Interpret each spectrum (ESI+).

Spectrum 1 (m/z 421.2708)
strong (>30%): 155.011 [C3H8O5P+] 98.984 [H4O4P+]
medium (5-30%): 123.117 [C9H15+] 109.101 [C8H13+] 97.101 [C7H13+] 95.086 [C7H11+] 85.102 [C6H13+] 83.086 [C6H11+] 81.070 [C6H9+] 71.086 [C5H11+] 67.055 [C5H7+] 57.070 [C4H9+]
weak (<5%): 267.267 264.208 236.020 111.117 69.070 [C5H9+] 55.055
Annotation: Tentative composition C21H42O6P+. Retention time: 6.8 min.
Ranked candidates for C21H41O6P [M+H]+: CPA(18:0/0:0), CCCCCCCCCCCCCCCCCC(=O)OCC1COP(=O)(O)O1 41% | none of these 59%

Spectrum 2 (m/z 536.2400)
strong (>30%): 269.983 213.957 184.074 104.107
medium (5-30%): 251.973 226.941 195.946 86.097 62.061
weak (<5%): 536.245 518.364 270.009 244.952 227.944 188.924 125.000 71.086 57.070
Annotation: By mass alone: 104.107 C5H14NO+, 86.097 C5H12N+, 62.061 C2H8NO+. No confident formula. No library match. Retention time: 6.8 min.

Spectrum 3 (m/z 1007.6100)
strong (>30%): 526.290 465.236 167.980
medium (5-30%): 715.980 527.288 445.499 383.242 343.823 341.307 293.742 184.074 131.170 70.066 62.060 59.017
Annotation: By mass alone: 70.066 C4H8N+, 62.060 C2H8NO+. No confident formula. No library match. Retention time: 6.8 min.

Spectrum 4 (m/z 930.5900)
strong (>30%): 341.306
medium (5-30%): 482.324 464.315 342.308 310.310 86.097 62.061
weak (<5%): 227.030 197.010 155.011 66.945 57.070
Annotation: By mass alone: 86.097 C5H12N+, 62.061 C2H8NO+. No confident formula. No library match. Retention time: 6.8 min.

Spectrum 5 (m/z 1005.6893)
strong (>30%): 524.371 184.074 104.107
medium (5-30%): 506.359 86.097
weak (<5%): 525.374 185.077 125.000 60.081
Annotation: By mass alone: 104.107 C5H14NO+, 86.097 C5H12N+. No confident formula. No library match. Retention time: 6.8 min.

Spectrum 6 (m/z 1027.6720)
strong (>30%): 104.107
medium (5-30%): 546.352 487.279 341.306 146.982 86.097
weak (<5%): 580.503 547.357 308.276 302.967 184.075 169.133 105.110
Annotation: By mass alone: 104.107 C5H14NO+, 86.097 C5H12N+. No confident formula. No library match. Retention time: 6.8 min.

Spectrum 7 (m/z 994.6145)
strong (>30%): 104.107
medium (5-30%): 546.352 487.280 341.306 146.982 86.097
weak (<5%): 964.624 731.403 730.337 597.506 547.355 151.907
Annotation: By mass alone: 104.107 C5H14NO+, 86.097 C5H12N+. No confident formula. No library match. Retention time: 6.8 min.

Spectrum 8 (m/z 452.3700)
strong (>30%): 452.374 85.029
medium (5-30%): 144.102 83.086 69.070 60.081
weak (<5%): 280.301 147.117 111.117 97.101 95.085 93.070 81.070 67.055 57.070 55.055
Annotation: By mass alone: 144.102 C7H14NO2+, 85.029 C4H5O2+, 83.086 C6H11+, 69.070 C5H9+, 60.081 C3H10N+. No confident formula. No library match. Retention time: 6.9 min.

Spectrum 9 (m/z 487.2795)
strong (>30%): 487.279 [C23H45NaO7P+ (precursor)] 341.306 [C21H41O3+ (C2H4NaO4P lost)] 146.982 [C2H5NaO4P+]
medium (5-30%): 473.197 361.275 337.205 319.197 269.227 [C20H29+] 204.978 186.969 168.959 57.070 [C4H9+]
weak (<5%): 212.199 109.101 [C8H13+] 97.101 [C7H13+] 67.055 [C5H7+] 55.896
Annotation: Tentative composition C23H45NaO7P+. Retention time: 6.9 min.
Ranked candidates for C23H45O7P [M+Na]+: CCCCCCCCCCCCCCCCCC(=O)OCC(O)COP1(=O)OCCO1 (in silico) 14% | none of these 86%

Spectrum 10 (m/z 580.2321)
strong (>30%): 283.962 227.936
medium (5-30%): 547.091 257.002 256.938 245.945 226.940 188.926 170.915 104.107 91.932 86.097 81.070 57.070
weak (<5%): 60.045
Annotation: By mass alone: 104.107 C5H14NO+, 86.097 C5H12N+, 81.070 C6H9+, 57.070 C4H9+. No confident formula. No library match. Retention time: 6.9 min.

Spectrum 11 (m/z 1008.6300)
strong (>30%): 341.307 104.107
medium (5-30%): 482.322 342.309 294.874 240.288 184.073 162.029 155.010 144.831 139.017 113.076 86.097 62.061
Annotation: By mass alone: 104.107 C5H14NO+, 86.097 C5H12N+, 62.061 C2H8NO+. No confident formula. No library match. Retention time: 6.9 min.

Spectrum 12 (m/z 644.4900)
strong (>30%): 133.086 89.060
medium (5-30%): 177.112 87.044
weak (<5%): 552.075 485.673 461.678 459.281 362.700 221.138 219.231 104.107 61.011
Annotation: By mass alone: 133.086 C6H13O3+, 89.060 C4H9O2+, 87.044 C4H7O2+. No confident formula. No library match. Retention time: 6.9 min.

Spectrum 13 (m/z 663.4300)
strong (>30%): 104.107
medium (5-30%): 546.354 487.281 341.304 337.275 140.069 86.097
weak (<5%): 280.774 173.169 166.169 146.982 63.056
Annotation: By mass alone: 104.107 C5H14NO+, 86.097 C5H12N+. No confident formula. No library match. Retention time: 6.9 min.

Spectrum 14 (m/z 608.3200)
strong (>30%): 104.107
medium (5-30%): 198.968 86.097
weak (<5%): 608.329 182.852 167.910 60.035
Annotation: By mass alone: 104.107 C5H14NO+, 86.097 C5H12N+. No confident formula. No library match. Retention time: 6.9 min.

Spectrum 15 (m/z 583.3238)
strong (>30%): 341.306 [C21H41O3+] 155.011 [C3H8O5P+]
medium (5-30%): 342.307 109.101 [C8H13+] 98.984 [H4O4P+] 97.101 [C7H13+] 95.086 [C7H11+] 85.101 [C6H13+] 83.086 [C6H11+] 81.070 [C6H9+] 71.086 [C5H11+] 67.055 [C5H7+] 57.070 [C4H9+]
weak (<5%): 317.063 [C9H18O10P+] 285.963 267.269 111.117 109.028 [C6H5O2+]
Annotation: Likely the lipid LPI 18:0 (C27H53O12P, [M+H-H2O]+). Retention time: 6.9 min.

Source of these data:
Source: Mus musculus
Instrument: Q Exactive
Extract: methanol-water (1:1)
Method: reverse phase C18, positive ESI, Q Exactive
Material: duodenum
Title: ABX 3D Mouse Plates 1-16
Accession: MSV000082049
